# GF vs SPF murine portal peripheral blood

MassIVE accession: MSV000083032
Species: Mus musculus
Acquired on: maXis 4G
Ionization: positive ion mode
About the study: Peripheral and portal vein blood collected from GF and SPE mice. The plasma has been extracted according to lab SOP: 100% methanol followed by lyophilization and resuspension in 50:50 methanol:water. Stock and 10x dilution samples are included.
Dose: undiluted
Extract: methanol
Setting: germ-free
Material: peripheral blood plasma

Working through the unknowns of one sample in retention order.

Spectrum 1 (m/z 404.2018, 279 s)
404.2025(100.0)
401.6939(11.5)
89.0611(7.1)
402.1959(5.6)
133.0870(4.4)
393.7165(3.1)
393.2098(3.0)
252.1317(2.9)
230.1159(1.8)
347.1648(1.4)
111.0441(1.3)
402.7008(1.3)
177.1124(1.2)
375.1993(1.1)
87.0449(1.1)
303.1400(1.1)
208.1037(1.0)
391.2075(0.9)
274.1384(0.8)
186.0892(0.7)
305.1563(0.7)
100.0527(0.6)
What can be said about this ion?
Small ions: 133.0870 C6H13O3+, 89.0611 C4H9O2+, 87.0449 C4H7O2+.

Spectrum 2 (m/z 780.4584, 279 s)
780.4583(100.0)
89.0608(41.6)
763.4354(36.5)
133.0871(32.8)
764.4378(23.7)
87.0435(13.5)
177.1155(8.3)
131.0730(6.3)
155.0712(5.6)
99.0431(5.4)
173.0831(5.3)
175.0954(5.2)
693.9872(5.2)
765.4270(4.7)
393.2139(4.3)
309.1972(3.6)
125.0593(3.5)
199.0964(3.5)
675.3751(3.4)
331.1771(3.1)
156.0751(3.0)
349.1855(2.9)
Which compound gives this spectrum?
Mass differences fit NH3 to 763.4354. Small ions: 133.0871 C6H13O3+, 89.0608 C4H9O2+.

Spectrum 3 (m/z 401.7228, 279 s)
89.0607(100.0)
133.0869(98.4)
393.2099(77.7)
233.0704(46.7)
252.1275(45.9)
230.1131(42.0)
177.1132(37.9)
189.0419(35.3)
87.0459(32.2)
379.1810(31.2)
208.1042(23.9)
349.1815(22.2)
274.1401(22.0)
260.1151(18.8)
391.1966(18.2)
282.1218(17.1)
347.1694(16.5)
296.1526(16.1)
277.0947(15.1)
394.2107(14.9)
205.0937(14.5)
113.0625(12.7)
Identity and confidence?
Small ions: 133.0869 C6H13O3+, 89.0607 C4H9O2+.

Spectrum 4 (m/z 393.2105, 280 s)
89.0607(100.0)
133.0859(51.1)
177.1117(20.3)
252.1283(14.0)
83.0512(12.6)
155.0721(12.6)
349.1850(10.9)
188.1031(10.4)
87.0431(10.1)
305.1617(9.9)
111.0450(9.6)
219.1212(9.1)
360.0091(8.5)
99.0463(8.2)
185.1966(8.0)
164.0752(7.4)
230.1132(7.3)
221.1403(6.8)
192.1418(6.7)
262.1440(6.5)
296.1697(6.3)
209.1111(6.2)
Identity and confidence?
Small ions: 111.0450 C6H7O2+, 89.0607 C4H9O2+.

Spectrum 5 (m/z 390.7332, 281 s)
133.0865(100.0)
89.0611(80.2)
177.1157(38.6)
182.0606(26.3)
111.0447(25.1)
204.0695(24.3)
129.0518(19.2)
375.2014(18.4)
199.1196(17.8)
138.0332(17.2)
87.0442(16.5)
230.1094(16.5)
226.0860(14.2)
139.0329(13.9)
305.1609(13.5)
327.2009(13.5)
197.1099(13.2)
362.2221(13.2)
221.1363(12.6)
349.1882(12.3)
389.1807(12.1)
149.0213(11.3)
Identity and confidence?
Small ions: 111.0447 C6H7O2+, 89.0611 C4H9O2+, 87.0442 C4H7O2+.

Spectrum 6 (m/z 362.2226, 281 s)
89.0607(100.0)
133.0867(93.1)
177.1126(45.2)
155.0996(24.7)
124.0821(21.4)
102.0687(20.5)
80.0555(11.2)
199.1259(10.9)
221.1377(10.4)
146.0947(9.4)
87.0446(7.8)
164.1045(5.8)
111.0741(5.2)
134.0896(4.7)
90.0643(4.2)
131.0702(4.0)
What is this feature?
Small ions: 133.0867 C6H13O3+, 89.0607 C4H9O2+, 87.0446 C4H7O2+.

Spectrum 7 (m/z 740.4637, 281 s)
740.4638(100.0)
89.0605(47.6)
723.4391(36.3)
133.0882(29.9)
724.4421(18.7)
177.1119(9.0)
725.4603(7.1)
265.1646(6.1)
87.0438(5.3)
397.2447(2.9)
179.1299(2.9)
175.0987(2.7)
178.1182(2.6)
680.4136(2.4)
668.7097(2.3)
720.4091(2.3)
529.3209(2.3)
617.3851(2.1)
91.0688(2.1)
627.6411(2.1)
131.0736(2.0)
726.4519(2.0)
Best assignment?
Best structure, with high confidence: HO-PEG16-OH, OCCOCCOCCOCCOCCOCCOCCOCCOCCOCCOCCOCCOCCOCCOCCOCCO (C32H66O17, [M+NH4]+). A better scan would help confirm this.
Possible structures for C32H66O17 [M+NH4]+ (probability): 0.93 HO-PEG16-OH, OCCOCCOCCOCCOCCOCCOCCOCCOCCOCCOCCOCCOCCOCCOCCOCCO | 0.07 other
Peak assignments: 87.0438 C4H7O2+ | 89.0605 C4H9O2+ from *CCOCCO | 265.1646 C12H25O6+ from *CCOCCOCCOCCOCCOCCO | 397.2447 C18H37O9+ from *CCOCCOCCOCCOCCOCCOCCOCCOCCO | 680.4136 C29H62NO16+ | 723.4391 C32H67O17+ | 740.4638 C32H70NO17+ (precursor)

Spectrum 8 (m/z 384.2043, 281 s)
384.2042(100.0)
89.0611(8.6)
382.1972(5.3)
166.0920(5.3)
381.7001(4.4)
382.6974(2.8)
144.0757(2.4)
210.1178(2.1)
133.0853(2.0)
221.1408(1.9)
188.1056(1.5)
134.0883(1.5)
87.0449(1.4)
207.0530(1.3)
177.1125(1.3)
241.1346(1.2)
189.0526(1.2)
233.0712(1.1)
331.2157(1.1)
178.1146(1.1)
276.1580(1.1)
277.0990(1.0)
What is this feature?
Small ions: 89.0611 C4H9O2+, 87.0449 C4H7O2+.

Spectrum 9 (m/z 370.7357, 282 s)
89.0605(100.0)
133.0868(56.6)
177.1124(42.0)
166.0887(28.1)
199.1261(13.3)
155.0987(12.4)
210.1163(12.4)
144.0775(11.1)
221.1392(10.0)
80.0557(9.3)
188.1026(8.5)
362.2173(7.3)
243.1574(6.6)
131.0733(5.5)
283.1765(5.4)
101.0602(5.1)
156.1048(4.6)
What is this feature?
Small ions: 133.0868 C6H13O3+, 89.0605 C4H9O2+.

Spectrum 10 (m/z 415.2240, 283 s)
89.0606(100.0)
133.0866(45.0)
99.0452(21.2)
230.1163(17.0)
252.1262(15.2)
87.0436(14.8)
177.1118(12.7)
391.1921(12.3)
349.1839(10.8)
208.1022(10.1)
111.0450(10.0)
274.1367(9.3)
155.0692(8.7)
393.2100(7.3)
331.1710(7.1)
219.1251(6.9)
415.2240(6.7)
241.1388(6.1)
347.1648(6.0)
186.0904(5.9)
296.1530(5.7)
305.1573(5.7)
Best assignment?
Small ions: 111.0450 C6H7O2+, 99.0452 C5H7O2+, 89.0606 C4H9O2+, 87.0436 C4H7O2+.

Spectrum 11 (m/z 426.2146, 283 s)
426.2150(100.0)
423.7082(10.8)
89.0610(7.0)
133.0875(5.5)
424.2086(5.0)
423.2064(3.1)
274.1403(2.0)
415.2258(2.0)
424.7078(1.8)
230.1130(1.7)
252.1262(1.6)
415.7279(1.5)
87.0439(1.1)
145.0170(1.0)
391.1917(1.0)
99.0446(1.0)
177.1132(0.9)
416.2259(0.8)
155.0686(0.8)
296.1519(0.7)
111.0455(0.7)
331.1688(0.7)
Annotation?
Small ions: 133.0875 C6H13O3+, 111.0455 C6H7O2+, 89.0610 C4H9O2+, 87.0439 C4H7O2+.

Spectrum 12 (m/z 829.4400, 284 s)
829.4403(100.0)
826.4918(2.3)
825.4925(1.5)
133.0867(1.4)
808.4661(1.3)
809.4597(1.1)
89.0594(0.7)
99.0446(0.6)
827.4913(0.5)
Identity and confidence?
Small ions: 133.0867 C6H13O3+, 89.0594 C4H9O2+.

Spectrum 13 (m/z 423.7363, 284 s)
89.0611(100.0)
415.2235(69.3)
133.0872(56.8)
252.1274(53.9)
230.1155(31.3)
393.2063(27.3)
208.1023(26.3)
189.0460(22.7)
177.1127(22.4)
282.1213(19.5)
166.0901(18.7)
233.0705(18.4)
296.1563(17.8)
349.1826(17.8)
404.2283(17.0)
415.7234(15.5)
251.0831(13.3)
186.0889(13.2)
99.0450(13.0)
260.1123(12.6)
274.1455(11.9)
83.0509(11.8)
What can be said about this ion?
Small ions: 133.0872 C6H13O3+, 99.0450 C5H7O2+, 89.0611 C4H9O2+.

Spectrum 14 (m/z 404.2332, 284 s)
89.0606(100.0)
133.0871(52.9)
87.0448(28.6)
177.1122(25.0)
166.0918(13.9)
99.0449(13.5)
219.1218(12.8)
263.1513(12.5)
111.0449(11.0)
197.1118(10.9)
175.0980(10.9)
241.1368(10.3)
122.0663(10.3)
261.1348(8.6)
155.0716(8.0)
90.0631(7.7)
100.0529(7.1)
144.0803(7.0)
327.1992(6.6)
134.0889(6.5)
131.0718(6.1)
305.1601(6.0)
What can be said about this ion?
Small ions: 155.0716 C8H11O3+, 133.0871 C6H13O3+, 131.0718 C6H11O3+, 111.0449 C6H7O2+, 99.0449 C5H7O2+, 89.0606 C4H9O2+, 87.0448 C4H7O2+.

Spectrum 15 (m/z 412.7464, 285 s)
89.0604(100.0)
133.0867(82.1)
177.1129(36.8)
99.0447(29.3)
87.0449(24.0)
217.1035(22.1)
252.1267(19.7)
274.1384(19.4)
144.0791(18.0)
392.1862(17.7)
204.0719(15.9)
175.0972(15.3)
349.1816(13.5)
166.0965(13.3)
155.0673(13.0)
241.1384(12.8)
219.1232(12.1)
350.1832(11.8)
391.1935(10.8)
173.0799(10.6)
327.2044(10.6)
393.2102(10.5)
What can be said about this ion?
Small ions: 133.0867 C6H13O3+, 99.0447 C5H7O2+, 89.0604 C4H9O2+, 87.0449 C4H7O2+.

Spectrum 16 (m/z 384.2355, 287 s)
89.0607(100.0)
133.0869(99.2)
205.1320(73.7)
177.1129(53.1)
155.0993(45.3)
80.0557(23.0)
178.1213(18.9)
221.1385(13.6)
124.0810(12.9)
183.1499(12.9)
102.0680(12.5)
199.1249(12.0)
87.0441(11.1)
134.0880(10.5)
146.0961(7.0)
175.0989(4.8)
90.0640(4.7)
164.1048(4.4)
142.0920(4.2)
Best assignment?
Small ions: 133.0869 C6H13O3+, 89.0607 C4H9O2+, 87.0441 C4H7O2+.

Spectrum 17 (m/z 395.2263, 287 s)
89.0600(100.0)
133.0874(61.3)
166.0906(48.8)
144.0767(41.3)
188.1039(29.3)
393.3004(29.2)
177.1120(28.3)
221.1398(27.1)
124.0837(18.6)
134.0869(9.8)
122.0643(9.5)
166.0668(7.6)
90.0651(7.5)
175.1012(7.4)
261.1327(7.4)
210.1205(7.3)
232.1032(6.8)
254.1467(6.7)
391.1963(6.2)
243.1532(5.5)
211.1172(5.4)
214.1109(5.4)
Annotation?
Small ions: 166.0668 C12H8N+, 144.0767 C5H10N3O2+, 133.0874 C6H13O3+, 89.0600 C4H9O2+.

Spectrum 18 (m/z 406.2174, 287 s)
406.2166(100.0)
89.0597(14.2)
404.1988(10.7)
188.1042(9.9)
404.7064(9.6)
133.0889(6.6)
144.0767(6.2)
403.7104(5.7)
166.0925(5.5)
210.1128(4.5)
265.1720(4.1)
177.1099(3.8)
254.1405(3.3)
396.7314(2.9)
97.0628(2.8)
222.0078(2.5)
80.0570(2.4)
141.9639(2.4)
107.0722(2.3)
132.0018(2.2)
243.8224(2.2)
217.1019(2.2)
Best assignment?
Small ions: 144.0767 C5H10N3O2+, 89.0597 C4H9O2+.

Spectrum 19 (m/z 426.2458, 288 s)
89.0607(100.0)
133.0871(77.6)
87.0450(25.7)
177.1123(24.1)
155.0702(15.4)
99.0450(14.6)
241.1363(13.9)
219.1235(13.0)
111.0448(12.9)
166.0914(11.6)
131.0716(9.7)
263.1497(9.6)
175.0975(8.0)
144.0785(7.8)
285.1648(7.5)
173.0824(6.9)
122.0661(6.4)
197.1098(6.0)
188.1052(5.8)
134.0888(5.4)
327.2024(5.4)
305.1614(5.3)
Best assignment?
Small ions: 133.0871 C6H13O3+, 131.0716 C6H11O3+, 111.0448 C6H7O2+, 99.0450 C5H7O2+, 89.0607 C4H9O2+, 87.0450 C4H7O2+.

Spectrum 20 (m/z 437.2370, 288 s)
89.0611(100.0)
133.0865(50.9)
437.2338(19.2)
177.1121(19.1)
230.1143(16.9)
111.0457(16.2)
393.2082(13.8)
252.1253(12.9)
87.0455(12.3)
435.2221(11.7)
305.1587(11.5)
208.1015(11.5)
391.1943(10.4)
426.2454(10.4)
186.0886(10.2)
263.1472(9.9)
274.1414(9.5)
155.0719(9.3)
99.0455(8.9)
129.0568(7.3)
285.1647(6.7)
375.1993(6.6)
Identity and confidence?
Small ions: 155.0719 C8H11O3+, 99.0455 C5H7O2+.

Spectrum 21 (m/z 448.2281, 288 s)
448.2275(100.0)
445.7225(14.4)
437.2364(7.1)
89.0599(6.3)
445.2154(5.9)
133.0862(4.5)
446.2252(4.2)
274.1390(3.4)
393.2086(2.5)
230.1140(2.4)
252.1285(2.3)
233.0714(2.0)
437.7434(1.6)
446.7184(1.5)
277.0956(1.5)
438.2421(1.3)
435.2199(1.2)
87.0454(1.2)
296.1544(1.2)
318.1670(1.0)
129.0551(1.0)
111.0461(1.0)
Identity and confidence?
Small ions: 89.0599 C4H9O2+, 87.0454 C4H7O2+.

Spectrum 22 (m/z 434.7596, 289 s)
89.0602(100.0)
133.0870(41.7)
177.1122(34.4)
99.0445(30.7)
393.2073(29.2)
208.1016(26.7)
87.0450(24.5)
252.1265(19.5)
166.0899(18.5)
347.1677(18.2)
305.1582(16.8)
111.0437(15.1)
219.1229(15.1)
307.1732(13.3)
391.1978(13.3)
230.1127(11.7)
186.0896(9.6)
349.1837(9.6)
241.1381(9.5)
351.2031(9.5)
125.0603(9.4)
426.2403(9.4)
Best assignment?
Small ions: 133.0870 C6H13O3+, 89.0602 C4H9O2+, 87.0450 C4H7O2+.
